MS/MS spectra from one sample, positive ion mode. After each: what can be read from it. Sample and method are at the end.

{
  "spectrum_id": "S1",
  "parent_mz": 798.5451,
  "msms": [[146.9805,1058],[162.9544,1361,"C2H5KO4P+"],[184.0725,10000],[185.0773,579],[655.5673,523],[739.4666,1892,"C39H73KO8P+ (C3H9N lost)"],[740.4696,841],[760.5845,792],[782.5685,856],[783.5659,491],[798.5431,1719,"C42H82KNO8P+ (precursor)"]]
}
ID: Ion C42H82KNO8P+, likely [M+K]+ of C42H82NO8P; structure open. Likely class: Glycerophospholipids. Observed at 9.4 min.

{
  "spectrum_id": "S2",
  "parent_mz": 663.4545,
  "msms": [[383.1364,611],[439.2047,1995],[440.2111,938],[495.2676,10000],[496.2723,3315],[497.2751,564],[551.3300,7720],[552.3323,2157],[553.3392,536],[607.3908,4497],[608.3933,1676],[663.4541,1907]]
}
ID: Composition C42H64O4P+; not identified further. Observed at 11.8 min.

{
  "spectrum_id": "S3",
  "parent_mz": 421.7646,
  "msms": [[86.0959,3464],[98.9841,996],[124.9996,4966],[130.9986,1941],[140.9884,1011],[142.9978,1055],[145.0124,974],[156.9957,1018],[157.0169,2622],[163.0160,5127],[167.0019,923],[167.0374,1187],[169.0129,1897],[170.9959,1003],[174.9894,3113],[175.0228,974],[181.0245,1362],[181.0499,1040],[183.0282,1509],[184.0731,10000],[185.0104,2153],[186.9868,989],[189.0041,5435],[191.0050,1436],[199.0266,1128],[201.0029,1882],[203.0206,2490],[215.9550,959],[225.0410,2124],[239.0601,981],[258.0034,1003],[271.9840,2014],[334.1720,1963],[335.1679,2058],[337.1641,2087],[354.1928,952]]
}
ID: Small ions: 142.9978 C5H3O5+, 86.0959 C5H12N+. No formula scored well. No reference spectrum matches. Observed at 13.2 min.

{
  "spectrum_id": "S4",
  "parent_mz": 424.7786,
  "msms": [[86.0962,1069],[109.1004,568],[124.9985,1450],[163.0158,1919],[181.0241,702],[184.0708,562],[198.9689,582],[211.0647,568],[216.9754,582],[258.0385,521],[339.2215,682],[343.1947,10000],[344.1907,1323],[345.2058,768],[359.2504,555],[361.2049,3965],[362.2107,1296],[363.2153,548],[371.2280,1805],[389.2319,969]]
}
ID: Small ions: 109.1004 C8H13+, 86.0962 C5H12N+. No formula scored well. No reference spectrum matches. Observed at 8.1 min.

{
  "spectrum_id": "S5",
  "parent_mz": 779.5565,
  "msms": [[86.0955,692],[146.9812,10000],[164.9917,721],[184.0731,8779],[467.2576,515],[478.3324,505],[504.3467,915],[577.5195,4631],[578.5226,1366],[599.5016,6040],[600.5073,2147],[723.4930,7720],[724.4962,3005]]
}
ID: Losses from the precursor: C4H8 to 723.4930. Small ions: 86.0955 C5H12N+. No formula scored well. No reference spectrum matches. Observed at 8.5 min.

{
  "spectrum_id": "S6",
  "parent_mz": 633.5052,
  "msms": [[355.2859,911],[377.2631,507,"C21H38NaO4+"],[405.2977,433,"C23H42NaO4+"],[467.4148,404],[495.4403,620,"C31H59O4+ (C6H11NaO2 lost)"],[496.4539,482],[517.4193,551,"C31H58NaO4+ (C6H12O2 lost)"],[518.4288,414],[633.5081,10000,"C37H70NaO6+ (precursor)"]]
}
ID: Composition C37H70NaO6+; not identified further. Likely class: Glycerolipids. Observed at 10.2 min.

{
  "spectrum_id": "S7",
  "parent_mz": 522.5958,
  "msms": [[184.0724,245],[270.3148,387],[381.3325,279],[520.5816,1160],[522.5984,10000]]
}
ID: Composition C36H76N+; not identified further. Observed at 10.3 min.

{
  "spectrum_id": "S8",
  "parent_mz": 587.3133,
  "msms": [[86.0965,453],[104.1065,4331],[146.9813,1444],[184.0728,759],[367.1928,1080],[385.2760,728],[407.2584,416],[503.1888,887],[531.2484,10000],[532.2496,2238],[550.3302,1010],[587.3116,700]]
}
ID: Losses from the precursor: C4H8 to 531.2484. Small ions: 104.1065 C5H14NO+. Possible markers: 104.1065 (choline). No formula scored well. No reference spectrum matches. Observed at 6.8 min.

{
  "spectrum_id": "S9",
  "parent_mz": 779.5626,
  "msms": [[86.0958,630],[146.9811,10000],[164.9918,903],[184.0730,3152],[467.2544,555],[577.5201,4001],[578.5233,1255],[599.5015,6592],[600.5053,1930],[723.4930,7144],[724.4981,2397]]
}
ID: Losses from the precursor: C4H8 to 723.4930. Small ions: 86.0958 C5H12N+. No formula scored well. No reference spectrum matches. Observed at 9.1 min.

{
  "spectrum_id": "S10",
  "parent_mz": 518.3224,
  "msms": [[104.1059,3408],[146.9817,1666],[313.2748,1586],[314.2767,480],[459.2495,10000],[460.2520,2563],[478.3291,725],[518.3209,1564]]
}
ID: Composition C24H50NNaO7P+; not identified further. Observed at 7.0 min.

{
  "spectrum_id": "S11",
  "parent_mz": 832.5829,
  "msms": [[146.9803,1482,"C2H5NaO4P+"],[184.0729,10000],[185.0759,536],[577.5187,1175],[627.5348,606],[649.5181,2534,"C43H69O4+ (C3H15NNaO4P lost)"],[650.5190,1046],[773.5081,2043,"C43H75NaO8P+ (C3H9N lost)"],[774.5144,1130,"C43H76NaO8P+•"],[832.5828,3459,"C46H84NNaO8P+ (precursor)"]]
}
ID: Tentative composition C46H84NNaO8P+. Likely class: Glycerophospholipids. Observed at 8.2 min.

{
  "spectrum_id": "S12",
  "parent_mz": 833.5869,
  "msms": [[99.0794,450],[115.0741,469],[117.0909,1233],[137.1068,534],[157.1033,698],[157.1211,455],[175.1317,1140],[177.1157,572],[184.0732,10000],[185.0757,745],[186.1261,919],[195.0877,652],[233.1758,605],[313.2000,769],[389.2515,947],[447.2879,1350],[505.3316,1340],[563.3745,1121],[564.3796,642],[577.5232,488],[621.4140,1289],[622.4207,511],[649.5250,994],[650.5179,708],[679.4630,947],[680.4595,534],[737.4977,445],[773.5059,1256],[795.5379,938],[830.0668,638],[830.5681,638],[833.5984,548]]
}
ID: Small ions: 137.1068 C8H13N2+, 117.0909 C6H13O2+. No formula scored well. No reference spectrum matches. Observed at 10.6 min.

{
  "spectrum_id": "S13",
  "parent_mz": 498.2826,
  "msms": [[88.0395,905,"C3H6NO2+"],[98.9842,967,"H4O4P+"],[155.0098,1616,"C3H8O5P+"],[173.0215,1494],[184.0733,6006],[239.2374,618,"C16H31O+"],[313.2738,10000,"C19H37O3+ (C3H8NO6P lost)"],[314.2772,2939],[326.2690,1444,"C19H36NO3+ (C3H9O6P lost)"]]
}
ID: Tentatively the lipid LPS 16:0 (C22H44NO9P, [M+H]+). Observed at 6.9 min.

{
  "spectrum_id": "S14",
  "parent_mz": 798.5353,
  "msms": [[146.9810,530],[162.9550,1251,"C2H5KO4P+"],[184.0734,10000],[185.0777,1026],[504.3489,424],[577.5252,475],[655.5750,770,"C40H80O4P+ (C2H2KNO4 lost)"],[656.5764,527],[739.4688,2401,"C39H73KO8P+ (C3H9N lost)"],[740.4717,905],[741.4800,409,"C39H75KO8P+ (C3H7N lost)"],[760.5766,573],[782.5677,945],[783.5628,551],[798.5389,1936,"C42H82KNO8P+ (precursor)"]]
}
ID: Ion C42H82KNO8P+, likely [M+K]+ of C42H82NO8P; structure open. Likely class: Glycerophospholipids. Observed at 9.5 min.

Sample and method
Source given for the study: food metagenome
MS platform: maXis
Preparation in this study: Standard ethanol extraction of food; C18 reversed-phase UHPLC, Bruker maXis Impact, positive polarity LC-MS/MS.
Method: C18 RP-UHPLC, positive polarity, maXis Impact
Extract: ethanol
Material: food
Data set: GFOP - Food - Plate9 complex
Repository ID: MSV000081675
